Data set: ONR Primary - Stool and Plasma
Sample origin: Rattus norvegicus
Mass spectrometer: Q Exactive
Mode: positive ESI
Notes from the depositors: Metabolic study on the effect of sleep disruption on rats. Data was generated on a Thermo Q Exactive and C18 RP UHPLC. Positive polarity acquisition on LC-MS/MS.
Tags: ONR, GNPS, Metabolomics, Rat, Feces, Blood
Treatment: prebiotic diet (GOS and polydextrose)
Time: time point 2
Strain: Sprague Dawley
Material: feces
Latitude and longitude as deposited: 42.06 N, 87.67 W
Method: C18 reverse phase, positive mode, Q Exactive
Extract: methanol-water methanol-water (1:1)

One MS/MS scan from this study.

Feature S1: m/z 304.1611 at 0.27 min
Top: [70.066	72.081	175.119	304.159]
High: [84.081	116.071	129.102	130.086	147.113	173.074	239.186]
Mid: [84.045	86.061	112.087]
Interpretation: Neutral losses: C5H7NO3 to 175.119. Formula candidates: C11H22N5O5+ (82% of fragment height). Top candidate: [M+H]+ of C11H21N5O5. Under C11H22N5O5+: peaks explained: 175.119 C6H15N4O2+, 147.113 C6H15N2O2+, 130.086 C6H12NO2+, 129.102 C6H13N2O+, 116.071 C5H10NO2+, 112.087 C5H10N3+, 86.061 C4H8NO+, 84.081 C5H10N+, 84.045 C4H6NO+, 72.081 C4H10N+, 70.066 C4H8N+. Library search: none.
